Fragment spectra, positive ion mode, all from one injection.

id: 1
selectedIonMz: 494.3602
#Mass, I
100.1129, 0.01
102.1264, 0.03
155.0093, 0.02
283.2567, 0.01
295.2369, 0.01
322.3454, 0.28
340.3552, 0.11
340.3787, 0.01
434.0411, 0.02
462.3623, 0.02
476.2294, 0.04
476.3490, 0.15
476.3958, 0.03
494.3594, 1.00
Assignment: Likely the lipid LPE O-20:1 (C25H52NO6P, [M+H]+). Estimated probability 0.88. Retention time: 3.9 min.
Peaks:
494.3594 = C25H53NO6P+ (precursor)
476.3490 = C25H51NO5P+ (loss of H2O)
340.3552 = C22H46NO+
322.3454 = C22H44N+
155.0093 = C3H8O5P+

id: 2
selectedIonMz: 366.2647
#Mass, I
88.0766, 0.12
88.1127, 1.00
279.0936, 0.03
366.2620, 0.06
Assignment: Ion formula probably C21H36NO4+. Estimated probability 0.85. Retention time: 3.7 min.
Peaks:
366.2620 = C21H36NO4+ (precursor)
88.1127 = C5H14N+
88.0766 = C4H10NO+

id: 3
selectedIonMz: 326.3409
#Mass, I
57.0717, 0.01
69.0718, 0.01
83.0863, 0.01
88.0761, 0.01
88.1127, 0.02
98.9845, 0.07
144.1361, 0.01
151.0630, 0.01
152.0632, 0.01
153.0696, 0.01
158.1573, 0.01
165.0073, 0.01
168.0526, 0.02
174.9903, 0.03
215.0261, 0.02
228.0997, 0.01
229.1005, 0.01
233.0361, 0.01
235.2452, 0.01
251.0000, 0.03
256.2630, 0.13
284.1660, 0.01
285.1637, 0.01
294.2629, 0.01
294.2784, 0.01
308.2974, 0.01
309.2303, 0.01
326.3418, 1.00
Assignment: Ion C21H44NO+, likely [M+H]+ of C21H43NO; structure open. Retention time: 4.1 min.

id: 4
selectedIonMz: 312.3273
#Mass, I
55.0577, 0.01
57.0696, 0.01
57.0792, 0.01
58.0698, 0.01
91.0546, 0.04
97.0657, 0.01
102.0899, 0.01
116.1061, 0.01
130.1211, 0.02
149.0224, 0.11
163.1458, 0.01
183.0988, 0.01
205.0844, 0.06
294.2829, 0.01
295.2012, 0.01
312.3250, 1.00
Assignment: Low-mass fragments fit 97.0657 C6H9O+, 91.0546 C7H7+, 57.0696 C4H9+. Retention time: 4.0 min.

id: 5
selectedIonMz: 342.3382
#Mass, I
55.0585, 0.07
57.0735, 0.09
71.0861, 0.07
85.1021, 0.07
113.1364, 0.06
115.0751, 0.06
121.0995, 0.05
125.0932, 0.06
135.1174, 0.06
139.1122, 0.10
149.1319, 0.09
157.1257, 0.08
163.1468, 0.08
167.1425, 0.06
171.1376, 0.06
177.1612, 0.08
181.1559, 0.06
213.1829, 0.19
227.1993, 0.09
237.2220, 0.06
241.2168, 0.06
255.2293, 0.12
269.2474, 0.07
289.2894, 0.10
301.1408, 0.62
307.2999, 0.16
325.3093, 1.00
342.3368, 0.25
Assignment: Ion formula probably C21H44NO2+. Estimated probability 0.83. Retention time: 4.0 min.
Peaks:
342.3368 = C21H44NO2+ (precursor)
325.3093 = C21H41O2+ (loss of NH3)
307.2999 = C21H39O+ (loss of H2O + NH3)
289.2894 = C21H37+ (loss of 2 H2O + NH3)
269.2474 = C17H33O2+ (loss of C4H11N)
241.2168 = C15H29O2+
227.1993 = C14H27O2+
171.1376 = C10H19O2+
167.1425 = C11H19O+
163.1468 = C12H19+
149.1319 = C11H17+
139.1122 = C9H15O+
135.1174 = C10H15+
115.0751 = C6H11O2+
85.1021 = C6H13+
71.0861 = C5H11+

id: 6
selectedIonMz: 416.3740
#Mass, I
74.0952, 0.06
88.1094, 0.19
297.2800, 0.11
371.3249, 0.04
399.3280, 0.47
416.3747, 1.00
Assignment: Ion formula probably C24H50NO4+. Retention time: 4.2 min.

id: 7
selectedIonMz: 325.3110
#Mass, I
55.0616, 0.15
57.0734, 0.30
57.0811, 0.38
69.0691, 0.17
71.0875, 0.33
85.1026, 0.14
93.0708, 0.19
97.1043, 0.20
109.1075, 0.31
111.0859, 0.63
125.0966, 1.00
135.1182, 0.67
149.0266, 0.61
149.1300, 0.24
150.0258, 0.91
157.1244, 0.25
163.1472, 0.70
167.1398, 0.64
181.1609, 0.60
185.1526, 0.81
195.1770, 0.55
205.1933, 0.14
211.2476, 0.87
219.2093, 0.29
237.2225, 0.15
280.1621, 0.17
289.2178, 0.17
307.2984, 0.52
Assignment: Ion formula probably C21H41O2+. Retention time: 4.1 min.

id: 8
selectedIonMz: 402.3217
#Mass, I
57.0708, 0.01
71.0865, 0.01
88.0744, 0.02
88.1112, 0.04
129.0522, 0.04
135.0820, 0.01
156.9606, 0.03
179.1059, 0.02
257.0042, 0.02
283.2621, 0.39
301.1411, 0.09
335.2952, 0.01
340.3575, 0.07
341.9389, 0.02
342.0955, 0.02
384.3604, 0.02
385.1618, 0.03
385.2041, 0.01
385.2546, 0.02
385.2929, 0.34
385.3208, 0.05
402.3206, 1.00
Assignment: Ion formula probably C22H44NO5+. Estimated probability 0.69. Retention time: 3.9 min.
Peaks:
402.3206 = C22H44NO5+ (precursor)
385.2929 = C22H41O5+ (loss of NH3)
283.2621 = C18H35O2+
179.1059 = C11H15O2+
88.1112 = C5H14N+

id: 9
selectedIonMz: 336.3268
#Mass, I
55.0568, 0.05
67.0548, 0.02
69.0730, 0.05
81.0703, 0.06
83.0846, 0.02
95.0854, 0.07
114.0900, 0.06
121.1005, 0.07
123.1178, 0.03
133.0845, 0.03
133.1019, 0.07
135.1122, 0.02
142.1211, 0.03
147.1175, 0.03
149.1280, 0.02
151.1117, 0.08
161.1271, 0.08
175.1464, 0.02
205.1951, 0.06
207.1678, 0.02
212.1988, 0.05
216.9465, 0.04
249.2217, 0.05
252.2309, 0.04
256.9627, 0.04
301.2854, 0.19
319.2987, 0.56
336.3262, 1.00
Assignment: Ion formula probably C22H42NO+. Estimated probability 0.78. Retention time: 3.8 min.
Peaks:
336.3262 = C22H42NO+ (precursor)
319.2987 = C22H39O+ (loss of NH3)
252.2309 = C16H30NO+ (loss of C6H12)
249.2217 = C17H29O+ (loss of C5H13N)
205.1951 = C15H25+
151.1117 = C10H15O+
147.1175 = C11H15+
133.1019 = C10H13+
123.1178 = C9H15+
121.1005 = C9H13+
95.0854 = C7H11+
81.0703 = C6H9+
67.0548 = C5H7+

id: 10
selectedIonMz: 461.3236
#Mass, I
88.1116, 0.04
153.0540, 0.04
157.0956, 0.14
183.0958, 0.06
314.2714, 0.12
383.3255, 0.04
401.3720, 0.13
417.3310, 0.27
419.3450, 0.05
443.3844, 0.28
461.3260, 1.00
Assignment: Composition C26H46NaO5+; not identified further. This ion alone may not settle the call. Retention time: 4.0 min.

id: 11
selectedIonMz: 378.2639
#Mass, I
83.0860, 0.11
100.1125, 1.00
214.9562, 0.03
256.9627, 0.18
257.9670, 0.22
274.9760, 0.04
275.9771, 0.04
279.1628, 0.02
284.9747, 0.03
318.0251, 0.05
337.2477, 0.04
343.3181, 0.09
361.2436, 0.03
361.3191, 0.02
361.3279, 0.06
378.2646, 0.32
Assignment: Ion C22H36NO4+, likely [M+H]+ of C22H35NO4; structure open. Estimated probability 0.83. Retention time: 3.7 min.
Peaks:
378.2646 = C22H36NO4+ (precursor)
100.1125 = C6H14N+
83.0860 = C6H11+

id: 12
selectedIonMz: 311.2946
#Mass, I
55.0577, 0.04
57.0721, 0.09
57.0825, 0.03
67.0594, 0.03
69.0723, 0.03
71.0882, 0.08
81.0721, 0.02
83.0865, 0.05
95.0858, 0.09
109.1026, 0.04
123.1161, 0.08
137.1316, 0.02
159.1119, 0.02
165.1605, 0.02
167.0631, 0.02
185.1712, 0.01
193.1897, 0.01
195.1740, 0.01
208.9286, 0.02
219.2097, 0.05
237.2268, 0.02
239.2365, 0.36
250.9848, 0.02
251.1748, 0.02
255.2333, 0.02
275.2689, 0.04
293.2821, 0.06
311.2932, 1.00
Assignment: Composition C20H39O2+; not identified further. A better scan would help confirm this. Estimated probability 0.96. Retention time: 3.9 min.
Structure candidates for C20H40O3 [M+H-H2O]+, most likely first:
0.06 3-hydroxybutyl hexadecanoate, CCCCCCCCCCCCCCCC(=O)OCCC(C)O
0.04 2-hydroxybutyl hexadecanoate, CCCCCCCCCCCCCCCC(=O)OCC(O)CC
0.90 none of these
Peaks:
311.2932 = C20H39O2+ (precursor)
293.2821 = C20H37O+ (loss of H2O)
255.2333 = C16H31O2+ (loss of C4H8)
239.2365 = C16H31O+ (loss of C4H8O)
195.1740 = C13H23O+
137.1316 = C10H17+
123.1161 = C9H15+
95.0858 = C7H11+
83.0865 = C6H11+

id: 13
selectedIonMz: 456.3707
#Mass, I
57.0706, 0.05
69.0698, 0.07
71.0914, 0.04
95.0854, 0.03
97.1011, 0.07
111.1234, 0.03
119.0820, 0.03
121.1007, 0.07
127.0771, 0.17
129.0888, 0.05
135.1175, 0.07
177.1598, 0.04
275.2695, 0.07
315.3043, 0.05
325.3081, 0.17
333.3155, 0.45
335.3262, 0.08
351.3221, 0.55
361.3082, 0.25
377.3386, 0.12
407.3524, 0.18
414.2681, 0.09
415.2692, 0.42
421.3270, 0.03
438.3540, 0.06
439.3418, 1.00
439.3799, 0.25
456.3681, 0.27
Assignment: Ion C26H50NO5+, likely [M+NH4]+ of C26H46O5; structure open. Estimated probability 0.86. Retention time: 4.0 min.
Structure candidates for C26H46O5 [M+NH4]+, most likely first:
0.23 CCCCCCCCCCCCCCCCCC=C1CC(CO)(COC(C)=O)OC1=O
0.77 none of these
Peaks:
456.3681 = C26H50NO5+ (precursor)
439.3418 = C26H47O5+ (loss of NH3)
377.3386 = C25H45O2+ (loss of CH5NO3)
361.3082 = C24H41O2+ (loss of C2H9NO3)
333.3155 = C23H41O+
325.3081 = C21H41O2+
315.3043 = C23H39+
135.1175 = C10H15+
121.1007 = C9H13+
97.1011 = C7H13+
69.0698 = C5H9+
57.0706 = C4H9+

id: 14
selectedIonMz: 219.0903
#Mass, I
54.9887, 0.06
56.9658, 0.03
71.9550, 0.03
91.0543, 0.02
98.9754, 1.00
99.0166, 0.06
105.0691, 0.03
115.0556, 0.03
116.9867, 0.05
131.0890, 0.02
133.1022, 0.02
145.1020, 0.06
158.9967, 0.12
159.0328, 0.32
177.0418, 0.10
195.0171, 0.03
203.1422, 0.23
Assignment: Likely metal adduct ion. Estimated probability 0.71. Retention time: 3.8 min.

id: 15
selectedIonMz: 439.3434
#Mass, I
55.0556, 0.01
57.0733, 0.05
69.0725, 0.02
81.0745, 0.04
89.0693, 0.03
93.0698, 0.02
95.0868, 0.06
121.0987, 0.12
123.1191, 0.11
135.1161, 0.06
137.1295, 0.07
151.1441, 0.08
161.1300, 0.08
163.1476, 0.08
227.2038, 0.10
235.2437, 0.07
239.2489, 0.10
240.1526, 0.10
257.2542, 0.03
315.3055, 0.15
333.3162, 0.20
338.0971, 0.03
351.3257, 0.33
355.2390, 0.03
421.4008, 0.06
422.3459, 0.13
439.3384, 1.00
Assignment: Ion formula probably C26H47O5+. This ion alone may not settle the call. Retention time: 4.0 min.

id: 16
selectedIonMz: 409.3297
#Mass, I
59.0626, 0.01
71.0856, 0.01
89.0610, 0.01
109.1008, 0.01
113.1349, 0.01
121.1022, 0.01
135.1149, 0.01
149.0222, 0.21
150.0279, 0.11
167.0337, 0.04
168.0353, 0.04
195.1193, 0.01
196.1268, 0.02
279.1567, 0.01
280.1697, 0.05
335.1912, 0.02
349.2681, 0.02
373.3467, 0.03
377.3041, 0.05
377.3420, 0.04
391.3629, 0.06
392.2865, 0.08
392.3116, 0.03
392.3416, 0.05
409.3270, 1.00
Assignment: Mass differences fit CH4O to 377.3041. Low-mass fragments fit 109.1008 C8H13+, 71.0856 C5H11+. Retention time: 4.1 min.

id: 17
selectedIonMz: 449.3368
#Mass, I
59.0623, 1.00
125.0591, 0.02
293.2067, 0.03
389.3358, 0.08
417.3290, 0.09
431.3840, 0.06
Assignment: Ion formula probably C26H45N2O4+. A better scan would help confirm this. Retention time: 3.8 min.

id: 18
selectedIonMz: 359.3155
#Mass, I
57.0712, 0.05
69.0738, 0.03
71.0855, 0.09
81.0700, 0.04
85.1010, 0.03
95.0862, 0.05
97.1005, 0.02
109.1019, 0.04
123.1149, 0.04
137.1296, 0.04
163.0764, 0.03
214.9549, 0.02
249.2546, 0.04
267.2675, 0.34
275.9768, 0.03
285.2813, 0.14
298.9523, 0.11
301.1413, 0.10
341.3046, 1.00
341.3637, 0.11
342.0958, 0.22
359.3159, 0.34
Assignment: Likely the lipid MG 18:0 (C21H42O4, [M+H]+). A better scan would help confirm this. Estimated probability 0.71. Retention time: 3.7 min.
Peaks:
359.3159 = C21H43O4+ (precursor)
341.3046 = C21H41O3+ (loss of H2O)
267.2675 = C18H35O+ (loss of C3H8O3)
109.1019 = C8H13+
95.0862 = C7H11+
71.0855 = C5H11+

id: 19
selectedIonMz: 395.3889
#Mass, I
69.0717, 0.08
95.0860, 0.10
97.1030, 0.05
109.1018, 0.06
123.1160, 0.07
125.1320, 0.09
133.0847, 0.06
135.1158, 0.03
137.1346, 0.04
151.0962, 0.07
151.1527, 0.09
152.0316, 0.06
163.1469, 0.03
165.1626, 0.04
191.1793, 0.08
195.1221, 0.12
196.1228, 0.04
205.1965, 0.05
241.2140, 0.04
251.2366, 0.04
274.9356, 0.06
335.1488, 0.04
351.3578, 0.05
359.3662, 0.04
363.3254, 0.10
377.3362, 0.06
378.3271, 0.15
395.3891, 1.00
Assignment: Ion formula probably C26H51O2+. A better scan would help confirm this. Retention time: 3.8 min.

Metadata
Organism: Homo sapiens
Study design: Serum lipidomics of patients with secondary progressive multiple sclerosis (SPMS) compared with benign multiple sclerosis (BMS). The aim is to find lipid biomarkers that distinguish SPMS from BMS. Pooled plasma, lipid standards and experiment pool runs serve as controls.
Preparation in this study: Serum lipid extraction.
Sample: clinical group: secondary progressive multiple sclerosis; material: serum; method: LC-QTOF positive mode
Project: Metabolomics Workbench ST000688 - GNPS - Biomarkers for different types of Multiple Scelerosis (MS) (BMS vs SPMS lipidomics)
Tags: Metabolomics Workbench, ST000688, MS analysis
MassIVE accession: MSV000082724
